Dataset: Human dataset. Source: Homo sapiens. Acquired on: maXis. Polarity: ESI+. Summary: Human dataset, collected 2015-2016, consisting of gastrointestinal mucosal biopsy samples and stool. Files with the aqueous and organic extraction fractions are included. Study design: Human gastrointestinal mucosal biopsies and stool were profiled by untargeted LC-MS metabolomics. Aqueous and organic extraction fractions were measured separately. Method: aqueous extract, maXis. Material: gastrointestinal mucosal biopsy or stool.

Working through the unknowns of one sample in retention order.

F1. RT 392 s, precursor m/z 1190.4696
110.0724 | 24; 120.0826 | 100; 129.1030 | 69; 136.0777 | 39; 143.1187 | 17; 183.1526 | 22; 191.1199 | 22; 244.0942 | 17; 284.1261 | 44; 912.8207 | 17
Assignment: By mass alone: 143.1187 C7H15N2O+.

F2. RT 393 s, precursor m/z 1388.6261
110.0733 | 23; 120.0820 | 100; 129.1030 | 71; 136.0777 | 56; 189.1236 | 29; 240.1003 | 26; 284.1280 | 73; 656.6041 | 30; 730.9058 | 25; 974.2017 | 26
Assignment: Not annotated.

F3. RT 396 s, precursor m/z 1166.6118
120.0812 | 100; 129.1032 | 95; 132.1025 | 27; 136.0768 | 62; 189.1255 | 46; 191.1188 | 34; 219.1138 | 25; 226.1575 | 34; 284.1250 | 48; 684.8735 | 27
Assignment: By mass alone: 132.1025 C6H14NO2+.

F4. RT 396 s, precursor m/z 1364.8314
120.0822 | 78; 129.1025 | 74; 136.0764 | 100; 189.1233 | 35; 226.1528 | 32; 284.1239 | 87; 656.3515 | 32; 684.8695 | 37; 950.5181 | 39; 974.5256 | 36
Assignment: By mass alone: 136.0764 C8H10NO+. Commonly read as 136.0764 (tyrosine immonium), though other structures fit.

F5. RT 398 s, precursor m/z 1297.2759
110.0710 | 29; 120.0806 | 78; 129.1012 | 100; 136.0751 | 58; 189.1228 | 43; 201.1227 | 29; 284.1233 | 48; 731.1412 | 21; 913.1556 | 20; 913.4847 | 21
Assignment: No confident match or formula.

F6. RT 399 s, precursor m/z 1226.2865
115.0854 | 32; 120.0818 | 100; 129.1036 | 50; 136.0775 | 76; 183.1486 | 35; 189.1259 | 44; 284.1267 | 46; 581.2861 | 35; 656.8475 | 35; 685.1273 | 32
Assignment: By mass alone: 115.0854 C5H11N2O+.

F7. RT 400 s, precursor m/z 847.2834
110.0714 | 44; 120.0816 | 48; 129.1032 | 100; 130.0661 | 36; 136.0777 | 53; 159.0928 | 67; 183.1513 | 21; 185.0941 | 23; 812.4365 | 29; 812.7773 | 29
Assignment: Unknown.

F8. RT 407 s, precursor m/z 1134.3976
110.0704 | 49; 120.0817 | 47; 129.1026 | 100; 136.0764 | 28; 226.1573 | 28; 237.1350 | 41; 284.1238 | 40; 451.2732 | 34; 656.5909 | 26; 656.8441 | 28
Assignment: By mass alone: 136.0764 C8H10NO+. Commonly read as 136.0764 (tyrosine immonium), though other structures fit.

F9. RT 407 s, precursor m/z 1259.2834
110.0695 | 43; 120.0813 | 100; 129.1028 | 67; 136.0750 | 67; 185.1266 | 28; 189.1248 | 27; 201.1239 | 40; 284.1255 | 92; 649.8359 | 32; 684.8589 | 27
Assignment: No confident match or formula.

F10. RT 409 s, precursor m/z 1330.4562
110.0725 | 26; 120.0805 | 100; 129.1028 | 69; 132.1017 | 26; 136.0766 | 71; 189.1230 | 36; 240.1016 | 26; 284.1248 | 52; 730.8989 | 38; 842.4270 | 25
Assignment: No annotation.

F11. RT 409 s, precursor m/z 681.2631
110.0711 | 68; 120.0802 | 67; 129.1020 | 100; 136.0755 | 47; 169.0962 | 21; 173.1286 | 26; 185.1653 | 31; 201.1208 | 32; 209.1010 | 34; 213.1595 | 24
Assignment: No annotation.

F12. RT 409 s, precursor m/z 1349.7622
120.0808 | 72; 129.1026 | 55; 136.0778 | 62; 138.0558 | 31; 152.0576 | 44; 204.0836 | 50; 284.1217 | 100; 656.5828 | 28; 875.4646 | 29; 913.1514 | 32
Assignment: No annotation.

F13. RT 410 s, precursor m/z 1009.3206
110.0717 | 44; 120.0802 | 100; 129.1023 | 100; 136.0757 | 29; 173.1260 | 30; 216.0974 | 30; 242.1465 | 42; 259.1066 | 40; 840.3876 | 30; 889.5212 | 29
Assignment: Not annotated.

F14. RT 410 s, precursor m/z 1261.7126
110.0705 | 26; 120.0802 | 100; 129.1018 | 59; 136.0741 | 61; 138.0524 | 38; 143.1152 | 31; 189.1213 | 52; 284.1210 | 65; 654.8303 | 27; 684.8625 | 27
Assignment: Unassigned.

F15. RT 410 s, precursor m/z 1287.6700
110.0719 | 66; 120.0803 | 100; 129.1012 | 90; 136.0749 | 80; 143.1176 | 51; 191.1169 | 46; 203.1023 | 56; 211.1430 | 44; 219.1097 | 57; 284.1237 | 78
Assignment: Not annotated.

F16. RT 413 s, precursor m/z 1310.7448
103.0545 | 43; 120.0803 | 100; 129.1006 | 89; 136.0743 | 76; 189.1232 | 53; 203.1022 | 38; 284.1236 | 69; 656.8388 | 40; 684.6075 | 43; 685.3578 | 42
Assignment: By mass alone: 103.0545 C8H7+.

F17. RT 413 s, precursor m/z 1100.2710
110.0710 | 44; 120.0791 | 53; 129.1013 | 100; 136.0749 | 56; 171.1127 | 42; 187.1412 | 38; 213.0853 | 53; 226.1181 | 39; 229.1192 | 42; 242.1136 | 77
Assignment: Not annotated.

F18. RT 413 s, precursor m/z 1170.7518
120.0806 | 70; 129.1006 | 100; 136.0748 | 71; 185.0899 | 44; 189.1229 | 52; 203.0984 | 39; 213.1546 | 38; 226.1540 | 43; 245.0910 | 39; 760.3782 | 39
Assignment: Unknown.

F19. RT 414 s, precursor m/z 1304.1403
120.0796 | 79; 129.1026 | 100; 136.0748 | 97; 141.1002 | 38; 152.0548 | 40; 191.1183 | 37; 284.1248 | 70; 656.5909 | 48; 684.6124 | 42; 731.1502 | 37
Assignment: No confident match or formula.

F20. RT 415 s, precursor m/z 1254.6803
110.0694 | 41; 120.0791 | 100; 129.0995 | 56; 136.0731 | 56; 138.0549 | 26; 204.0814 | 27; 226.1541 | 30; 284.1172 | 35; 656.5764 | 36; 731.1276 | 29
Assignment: No annotation.

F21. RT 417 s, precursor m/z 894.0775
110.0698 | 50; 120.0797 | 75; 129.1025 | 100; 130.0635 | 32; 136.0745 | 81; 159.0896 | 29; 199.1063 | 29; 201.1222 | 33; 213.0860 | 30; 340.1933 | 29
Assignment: No confident match or formula.

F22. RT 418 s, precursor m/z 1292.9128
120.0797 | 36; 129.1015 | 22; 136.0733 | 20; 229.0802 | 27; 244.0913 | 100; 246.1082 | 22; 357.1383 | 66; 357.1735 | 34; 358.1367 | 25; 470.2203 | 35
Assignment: No confident match or formula.

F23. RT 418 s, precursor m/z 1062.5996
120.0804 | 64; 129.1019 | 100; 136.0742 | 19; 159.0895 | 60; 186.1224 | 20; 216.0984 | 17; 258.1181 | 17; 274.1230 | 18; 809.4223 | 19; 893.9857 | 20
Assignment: No annotation.

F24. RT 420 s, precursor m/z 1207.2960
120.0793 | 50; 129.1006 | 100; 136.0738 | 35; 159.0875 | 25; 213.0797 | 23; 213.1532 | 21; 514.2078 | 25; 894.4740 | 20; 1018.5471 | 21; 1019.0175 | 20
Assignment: Not annotated.

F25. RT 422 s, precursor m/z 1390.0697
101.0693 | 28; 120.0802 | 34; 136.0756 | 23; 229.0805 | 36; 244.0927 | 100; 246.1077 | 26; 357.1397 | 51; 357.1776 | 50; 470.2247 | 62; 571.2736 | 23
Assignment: By mass alone: 101.0693 C4H9N2O+.

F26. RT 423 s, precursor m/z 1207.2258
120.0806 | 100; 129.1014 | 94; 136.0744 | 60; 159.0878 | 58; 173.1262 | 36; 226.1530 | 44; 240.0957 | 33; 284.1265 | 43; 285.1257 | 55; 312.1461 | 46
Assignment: Not annotated.

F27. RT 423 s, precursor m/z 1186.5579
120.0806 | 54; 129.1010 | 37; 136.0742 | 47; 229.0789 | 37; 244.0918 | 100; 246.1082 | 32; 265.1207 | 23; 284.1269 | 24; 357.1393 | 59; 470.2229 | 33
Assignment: No confident match or formula.

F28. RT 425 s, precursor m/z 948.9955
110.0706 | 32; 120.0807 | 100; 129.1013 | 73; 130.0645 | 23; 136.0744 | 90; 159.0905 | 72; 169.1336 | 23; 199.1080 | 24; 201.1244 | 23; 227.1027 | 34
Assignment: By mass alone: 130.0645 C9H8N+. Commonly read as 130.0645 (indole methylene), though other structures fit.

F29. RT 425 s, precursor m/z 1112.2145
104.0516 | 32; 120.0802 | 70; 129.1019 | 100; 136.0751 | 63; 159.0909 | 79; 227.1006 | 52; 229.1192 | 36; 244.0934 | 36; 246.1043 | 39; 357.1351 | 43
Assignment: Not annotated.

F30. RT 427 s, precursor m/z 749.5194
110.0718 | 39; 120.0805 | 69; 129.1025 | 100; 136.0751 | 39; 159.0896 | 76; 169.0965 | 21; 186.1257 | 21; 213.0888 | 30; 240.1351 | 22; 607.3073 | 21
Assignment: Unknown.

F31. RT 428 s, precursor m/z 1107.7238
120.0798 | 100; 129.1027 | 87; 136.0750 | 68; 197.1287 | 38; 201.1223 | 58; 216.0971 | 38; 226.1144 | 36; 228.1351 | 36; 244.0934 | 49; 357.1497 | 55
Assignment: No confident match or formula.

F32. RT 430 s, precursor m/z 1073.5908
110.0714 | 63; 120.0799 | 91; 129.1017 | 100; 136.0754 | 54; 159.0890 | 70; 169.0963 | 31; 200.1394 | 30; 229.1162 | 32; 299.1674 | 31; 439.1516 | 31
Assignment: Tentatively the lipid LPS 18:0 (C24H48NO9P, [2M+Na]+). This ion alone may not settle the call.
Peaks:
- 200.1394 C12H19NNa+
- 169.0963 C8H13N2O2+
- 136.0754 C8H10NO+

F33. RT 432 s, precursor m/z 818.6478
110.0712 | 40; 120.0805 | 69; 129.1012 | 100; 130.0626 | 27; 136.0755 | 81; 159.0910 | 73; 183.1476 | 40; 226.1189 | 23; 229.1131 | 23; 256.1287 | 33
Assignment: Unassigned.

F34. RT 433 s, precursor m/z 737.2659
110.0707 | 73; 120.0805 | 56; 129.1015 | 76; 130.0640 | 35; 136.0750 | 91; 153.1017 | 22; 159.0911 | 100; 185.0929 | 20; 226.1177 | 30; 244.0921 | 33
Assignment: No annotation.
